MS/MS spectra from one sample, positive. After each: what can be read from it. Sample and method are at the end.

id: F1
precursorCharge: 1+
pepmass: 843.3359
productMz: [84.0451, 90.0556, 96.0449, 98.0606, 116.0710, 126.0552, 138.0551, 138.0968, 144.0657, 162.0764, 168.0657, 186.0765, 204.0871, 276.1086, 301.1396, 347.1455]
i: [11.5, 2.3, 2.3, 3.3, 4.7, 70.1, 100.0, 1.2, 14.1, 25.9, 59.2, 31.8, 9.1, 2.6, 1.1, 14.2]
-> Low-mass fragments fit 144.0657 C6H10NO3+, 84.0451 C4H6NO+. Retention time: 8.3 min.

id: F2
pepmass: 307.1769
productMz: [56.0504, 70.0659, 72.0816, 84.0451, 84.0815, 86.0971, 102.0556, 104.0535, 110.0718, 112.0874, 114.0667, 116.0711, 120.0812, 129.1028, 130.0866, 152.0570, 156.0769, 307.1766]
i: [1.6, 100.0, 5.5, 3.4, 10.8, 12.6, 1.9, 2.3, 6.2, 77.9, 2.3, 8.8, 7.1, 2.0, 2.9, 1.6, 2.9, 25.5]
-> Low-mass fragments fit 116.0711 C5H10NO2+, 112.0874 C5H10N3+, 86.0971 C5H12N+, 84.0815 C5H10N+, 70.0659 C4H8N+. Formula candidates: C15H23N4O3+ (95% of fragment height). If right, neutral C15H22N4O3, [M+H]+. Retention time: 8.3 min.

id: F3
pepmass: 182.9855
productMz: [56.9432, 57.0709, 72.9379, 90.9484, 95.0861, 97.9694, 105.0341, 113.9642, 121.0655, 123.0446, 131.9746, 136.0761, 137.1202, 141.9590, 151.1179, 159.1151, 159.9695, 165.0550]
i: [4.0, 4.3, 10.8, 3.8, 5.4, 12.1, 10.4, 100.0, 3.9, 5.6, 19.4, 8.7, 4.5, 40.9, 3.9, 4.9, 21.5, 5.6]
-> Reads as inorganic or metal-containing ion. Retention time: 8.3 min.

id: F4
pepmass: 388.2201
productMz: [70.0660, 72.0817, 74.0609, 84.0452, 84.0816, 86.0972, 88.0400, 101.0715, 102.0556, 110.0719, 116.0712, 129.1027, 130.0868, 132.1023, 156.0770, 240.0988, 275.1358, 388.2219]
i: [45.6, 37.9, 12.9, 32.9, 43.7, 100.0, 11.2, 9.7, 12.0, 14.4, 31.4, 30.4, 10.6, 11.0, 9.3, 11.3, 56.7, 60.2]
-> Low-mass fragments fit 86.0972 C5H12N+, 84.0816 C5H10N+, 84.0452 C4H6NO+, 72.0817 C4H10N+, 70.0660 C4H8N+. Formula candidates: C16H30N5O6+ (100% of fragment height). Retention time: 8.3 min.

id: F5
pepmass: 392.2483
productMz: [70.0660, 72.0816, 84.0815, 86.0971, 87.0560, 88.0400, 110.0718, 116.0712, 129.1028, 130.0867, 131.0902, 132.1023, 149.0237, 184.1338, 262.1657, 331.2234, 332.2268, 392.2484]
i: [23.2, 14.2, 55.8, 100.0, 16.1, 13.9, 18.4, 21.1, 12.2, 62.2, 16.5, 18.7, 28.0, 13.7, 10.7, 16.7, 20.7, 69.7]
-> Neutral losses: C2H4O2 to 332.2268. Low-mass fragments fit 116.0712 C5H10NO2+, 110.0718 C5H8N3+, 86.0971 C5H12N+, 84.0815 C5H10N+, 70.0660 C4H8N+. Formula candidates: C19H38NO5S+ (80% of fragment height). Retention time: 8.3 min.

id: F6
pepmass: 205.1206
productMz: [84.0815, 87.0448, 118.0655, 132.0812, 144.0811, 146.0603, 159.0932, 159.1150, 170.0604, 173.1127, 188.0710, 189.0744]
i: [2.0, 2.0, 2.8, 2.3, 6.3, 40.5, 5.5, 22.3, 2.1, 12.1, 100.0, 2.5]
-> Ion formula probably C9H13N6+. Possibly formed in the source. Much of the strong signal is not assigned to this ion. Retention time: 8.3 min.

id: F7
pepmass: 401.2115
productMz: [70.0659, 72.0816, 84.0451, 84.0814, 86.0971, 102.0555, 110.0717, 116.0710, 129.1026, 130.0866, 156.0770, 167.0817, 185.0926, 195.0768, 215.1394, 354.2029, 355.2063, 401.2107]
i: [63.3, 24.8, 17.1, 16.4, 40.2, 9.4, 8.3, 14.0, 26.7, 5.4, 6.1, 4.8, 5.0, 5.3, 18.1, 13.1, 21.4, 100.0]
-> Neutral losses: CH2O2 to 355.2063. Low-mass fragments fit 86.0971 C5H12N+, 84.0814 C5H10N+, 84.0451 C4H6NO+, 72.0816 C4H10N+, 70.0659 C4H8N+. Retention time: 8.3 min.

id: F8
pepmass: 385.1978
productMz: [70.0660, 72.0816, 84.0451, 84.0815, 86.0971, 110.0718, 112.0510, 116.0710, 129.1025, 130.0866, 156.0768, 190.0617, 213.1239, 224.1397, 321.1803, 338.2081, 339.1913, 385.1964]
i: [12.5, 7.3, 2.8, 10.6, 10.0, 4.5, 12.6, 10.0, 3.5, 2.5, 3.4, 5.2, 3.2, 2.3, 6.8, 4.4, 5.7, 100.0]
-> Low-mass fragments fit 116.0710 C5H10NO2+, 112.0510 C4H6N3O+, 86.0971 C5H12N+, 84.0815 C5H10N+, 70.0660 C4H8N+. Retention time: 8.3 min.

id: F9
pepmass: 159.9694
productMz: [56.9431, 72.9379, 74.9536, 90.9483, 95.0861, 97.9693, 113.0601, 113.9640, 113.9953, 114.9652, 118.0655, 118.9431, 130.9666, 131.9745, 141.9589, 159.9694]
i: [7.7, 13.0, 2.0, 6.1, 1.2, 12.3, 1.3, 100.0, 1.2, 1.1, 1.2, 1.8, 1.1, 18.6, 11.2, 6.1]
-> Reads as inorganic or metal-containing ion. Retention time: 8.4 min.

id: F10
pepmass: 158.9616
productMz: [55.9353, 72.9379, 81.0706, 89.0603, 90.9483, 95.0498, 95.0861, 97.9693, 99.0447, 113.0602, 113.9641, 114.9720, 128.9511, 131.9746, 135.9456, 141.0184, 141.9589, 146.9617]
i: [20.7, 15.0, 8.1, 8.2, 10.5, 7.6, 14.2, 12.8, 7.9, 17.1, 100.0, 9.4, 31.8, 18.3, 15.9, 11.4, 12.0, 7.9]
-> Reads as inorganic or metal-containing ion. Retention time: 8.4 min.

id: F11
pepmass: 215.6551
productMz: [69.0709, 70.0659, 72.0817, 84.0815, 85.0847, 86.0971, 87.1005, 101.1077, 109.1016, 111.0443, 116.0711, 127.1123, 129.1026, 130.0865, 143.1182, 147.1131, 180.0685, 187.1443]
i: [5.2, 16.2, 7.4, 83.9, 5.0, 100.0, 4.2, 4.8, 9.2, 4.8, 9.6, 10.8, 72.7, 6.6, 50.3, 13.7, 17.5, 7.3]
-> Unassigned. Retention time: 8.4 min.

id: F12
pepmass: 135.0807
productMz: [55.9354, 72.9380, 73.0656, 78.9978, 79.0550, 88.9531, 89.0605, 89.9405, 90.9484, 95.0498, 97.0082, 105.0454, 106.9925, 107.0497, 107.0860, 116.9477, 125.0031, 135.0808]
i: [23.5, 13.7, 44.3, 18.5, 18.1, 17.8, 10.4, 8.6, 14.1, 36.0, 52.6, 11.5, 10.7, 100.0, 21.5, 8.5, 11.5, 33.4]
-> Neutral losses: CO to 107.0860, C2H4 to 107.0497. Ion formula C9H11O+; adduct and structure open. Retention time: 8.4 min.

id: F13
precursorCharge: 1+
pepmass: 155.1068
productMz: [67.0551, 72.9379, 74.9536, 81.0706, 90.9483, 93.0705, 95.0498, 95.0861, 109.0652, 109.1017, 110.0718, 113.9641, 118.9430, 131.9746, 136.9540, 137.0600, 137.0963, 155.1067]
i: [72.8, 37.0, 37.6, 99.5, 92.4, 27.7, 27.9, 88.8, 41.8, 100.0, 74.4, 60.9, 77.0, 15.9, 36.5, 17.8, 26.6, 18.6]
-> Neutral losses: H2O to 137.0963, CH2O2 to 109.1017, C2H6O to 109.0652, C2H4O2 to 95.0861. Assigned ions: 109.1017 C8H13+, 95.0861 C7H11+, 81.0706 C6H9+, 67.0551 C5H7+. Likely formula C9H14O2 ([M+H]+, ion C9H15O2+). Retention time: 8.4 min.

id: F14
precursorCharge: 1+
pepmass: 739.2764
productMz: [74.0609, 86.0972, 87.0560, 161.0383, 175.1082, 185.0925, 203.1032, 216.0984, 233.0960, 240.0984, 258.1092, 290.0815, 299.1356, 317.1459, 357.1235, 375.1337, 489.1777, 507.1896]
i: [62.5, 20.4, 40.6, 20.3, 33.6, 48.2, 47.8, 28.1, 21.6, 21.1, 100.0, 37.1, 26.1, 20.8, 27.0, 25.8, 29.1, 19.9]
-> Likely formula C27H46N8O12S2 ([M+H]+, ion C27H47N8O12S2+). Retention time: 8.4 min.

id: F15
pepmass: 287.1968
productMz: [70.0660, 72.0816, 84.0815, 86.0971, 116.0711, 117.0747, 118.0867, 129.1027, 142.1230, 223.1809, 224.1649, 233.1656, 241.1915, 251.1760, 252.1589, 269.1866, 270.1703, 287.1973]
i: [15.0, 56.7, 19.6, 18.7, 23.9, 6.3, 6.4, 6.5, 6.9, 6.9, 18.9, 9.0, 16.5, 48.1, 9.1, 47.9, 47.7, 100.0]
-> Neutral losses: NH3 to 270.1703, H2O to 269.1866, 2 H2O to 251.1760, CH2O2 to 241.1915. Fragment formulas: 270.1703 C14H24NO4+, 269.1866 C14H25N2O3+, 251.1760 C14H23N2O2+, 72.0816 C4H10N+. A weak lead: FA 10:2;O3 amide of putrescine, C14H26N2O4, [M+H]+. Retention time: 8.4 min.

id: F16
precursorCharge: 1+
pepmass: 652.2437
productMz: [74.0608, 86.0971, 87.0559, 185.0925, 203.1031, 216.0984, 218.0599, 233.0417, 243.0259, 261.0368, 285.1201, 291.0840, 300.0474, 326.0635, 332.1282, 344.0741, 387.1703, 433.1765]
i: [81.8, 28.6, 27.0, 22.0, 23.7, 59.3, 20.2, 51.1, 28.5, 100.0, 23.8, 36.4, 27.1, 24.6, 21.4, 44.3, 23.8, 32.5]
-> Low-mass fragments fit 87.0559 C3H7N2O+, 86.0971 C5H12N+, 74.0608 C3H8NO+. Retention time: 8.4 min.

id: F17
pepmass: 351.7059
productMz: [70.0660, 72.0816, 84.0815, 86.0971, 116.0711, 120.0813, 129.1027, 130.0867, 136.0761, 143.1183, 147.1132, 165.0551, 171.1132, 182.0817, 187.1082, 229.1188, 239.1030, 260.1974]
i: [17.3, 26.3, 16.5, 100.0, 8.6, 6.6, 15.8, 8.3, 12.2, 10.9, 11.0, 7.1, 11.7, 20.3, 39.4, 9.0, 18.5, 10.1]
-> Low-mass fragments fit 147.1132 C6H15N2O2+, 86.0971 C5H12N+, 84.0815 C5H10N+, 72.0816 C4H10N+, 70.0660 C4H8N+. Retention time: 8.4 min.

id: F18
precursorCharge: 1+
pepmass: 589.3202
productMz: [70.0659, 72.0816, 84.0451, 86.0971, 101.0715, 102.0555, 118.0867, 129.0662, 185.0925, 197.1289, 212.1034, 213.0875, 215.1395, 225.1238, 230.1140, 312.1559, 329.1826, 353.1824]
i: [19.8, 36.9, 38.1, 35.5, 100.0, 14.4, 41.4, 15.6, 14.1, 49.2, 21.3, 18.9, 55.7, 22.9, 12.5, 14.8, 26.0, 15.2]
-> Ion formula probably C25H45N6O10+. Retention time: 8.4 min.

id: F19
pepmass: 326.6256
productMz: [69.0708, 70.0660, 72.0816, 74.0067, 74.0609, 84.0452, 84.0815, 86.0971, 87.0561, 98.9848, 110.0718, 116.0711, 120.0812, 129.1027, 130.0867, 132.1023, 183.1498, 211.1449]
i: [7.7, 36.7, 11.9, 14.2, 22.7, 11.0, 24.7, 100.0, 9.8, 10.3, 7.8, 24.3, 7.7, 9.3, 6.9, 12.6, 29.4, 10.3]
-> Low-mass fragments fit 116.0711 C5H10NO2+, 86.0971 C5H12N+, 84.0815 C5H10N+, 74.0609 C3H8NO+, 70.0660 C4H8N+. Retention time: 8.4 min.

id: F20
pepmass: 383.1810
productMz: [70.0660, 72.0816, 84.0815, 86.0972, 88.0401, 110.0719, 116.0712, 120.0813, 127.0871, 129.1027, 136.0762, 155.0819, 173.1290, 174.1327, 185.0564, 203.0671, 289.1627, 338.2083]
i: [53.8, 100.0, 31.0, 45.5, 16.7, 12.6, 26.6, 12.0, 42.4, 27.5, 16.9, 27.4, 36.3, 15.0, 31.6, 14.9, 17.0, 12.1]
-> Low-mass fragments fit 127.0871 C6H11N2O+, 86.0972 C5H12N+, 84.0815 C5H10N+, 72.0816 C4H10N+, 70.0660 C4H8N+. Formula candidates: C18H27N2O7+ (85% of fragment height). Retention time: 8.4 min.

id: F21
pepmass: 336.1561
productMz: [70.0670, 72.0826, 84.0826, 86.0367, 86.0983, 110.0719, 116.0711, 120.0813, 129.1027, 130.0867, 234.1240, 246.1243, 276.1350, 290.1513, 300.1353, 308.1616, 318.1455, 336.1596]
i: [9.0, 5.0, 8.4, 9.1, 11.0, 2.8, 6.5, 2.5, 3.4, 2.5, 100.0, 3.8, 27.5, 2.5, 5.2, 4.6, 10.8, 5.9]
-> Neutral losses: H2O to 318.1455, C2H4O2 to 276.1350. Fragment formulas: 318.1455 C16H20N3O4+, 308.1616 C15H22N3O4+, 300.1353 C16H18N3O3+, 276.1350 C14H18N3O3+, 234.1240 C12H16N3O2+, 116.0711 C5H10NO2+. Likely formula C16H21N3O5 ([M+H]+, ion C16H22N3O5+). Retention time: 8.4 min.

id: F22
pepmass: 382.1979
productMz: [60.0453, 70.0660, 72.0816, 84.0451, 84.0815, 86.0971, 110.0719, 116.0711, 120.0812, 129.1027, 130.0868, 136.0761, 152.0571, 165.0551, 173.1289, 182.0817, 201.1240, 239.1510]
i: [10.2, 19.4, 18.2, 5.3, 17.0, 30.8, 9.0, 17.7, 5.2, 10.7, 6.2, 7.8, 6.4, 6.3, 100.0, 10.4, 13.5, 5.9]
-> Likely formula C18H27N3O6 ([M+H]+, ion C18H28N3O6+). Retention time: 8.4 min.
Chance of each structure for C18H27N3O6 [M+H]+: Ser-Leu-Tyr, CC(C)CC(NC(=O)C(N)CO)C(=O)NC(Cc1ccc(O)cc1)C(=O)O (0.30); Ser-Ile-Tyr, CCC(C)C(NC(=O)C(N)CO)C(=O)NC(Cc1ccc(O)cc1)C(=O)O (0.12); other (0.58)

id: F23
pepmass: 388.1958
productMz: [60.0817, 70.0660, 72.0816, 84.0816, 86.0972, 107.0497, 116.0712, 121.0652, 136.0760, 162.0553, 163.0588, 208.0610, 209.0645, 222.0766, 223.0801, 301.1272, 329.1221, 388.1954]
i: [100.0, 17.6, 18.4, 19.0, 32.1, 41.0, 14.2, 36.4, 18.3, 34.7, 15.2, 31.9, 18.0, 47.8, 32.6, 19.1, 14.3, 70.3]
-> Neutral losses: C3H9N to 329.1221. Low-mass fragments fit 121.0652 C8H9O+, 107.0497 C7H7O+, 86.0972 C5H12N+, 84.0816 C5H10N+, 60.0817 C3H10N+. Retention time: 8.4 min.

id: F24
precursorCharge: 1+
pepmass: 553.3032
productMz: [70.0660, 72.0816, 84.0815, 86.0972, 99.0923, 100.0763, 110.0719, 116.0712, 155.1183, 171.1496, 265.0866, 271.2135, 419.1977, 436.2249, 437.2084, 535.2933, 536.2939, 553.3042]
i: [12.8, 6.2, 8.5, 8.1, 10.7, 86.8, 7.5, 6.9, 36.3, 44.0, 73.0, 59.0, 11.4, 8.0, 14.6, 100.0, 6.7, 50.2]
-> Neutral losses: H2O to 535.2933. Low-mass fragments fit 100.0763 C5H10NO+, 99.0923 C5H11N2+, 86.0972 C5H12N+, 84.0815 C5H10N+, 70.0660 C4H8N+. Formula candidates: C30H41N4O6+ (94% of fragment height). Retention time: 8.4 min.

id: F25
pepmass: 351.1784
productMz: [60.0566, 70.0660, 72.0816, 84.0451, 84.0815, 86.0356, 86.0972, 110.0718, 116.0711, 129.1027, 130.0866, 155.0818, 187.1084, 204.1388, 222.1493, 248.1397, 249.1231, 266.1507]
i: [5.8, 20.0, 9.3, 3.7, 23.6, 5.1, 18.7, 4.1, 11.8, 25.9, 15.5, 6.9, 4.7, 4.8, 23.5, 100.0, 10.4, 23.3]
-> Low-mass fragments fit 116.0711 C5H10NO2+, 86.0972 C5H12N+, 84.0815 C5H10N+, 72.0816 C4H10N+, 70.0660 C4H8N+. Retention time: 8.5 min.

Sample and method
Organism or sample type: Mus musculus
Acquired on: Q-Exactive
Study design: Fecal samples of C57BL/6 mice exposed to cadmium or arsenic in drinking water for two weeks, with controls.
Strain: C57BL/6
Material: feces
Medium: drinking water
Method: nanoLC Q-Exactive positive DDA
Time: 2 weeks exposure
Study: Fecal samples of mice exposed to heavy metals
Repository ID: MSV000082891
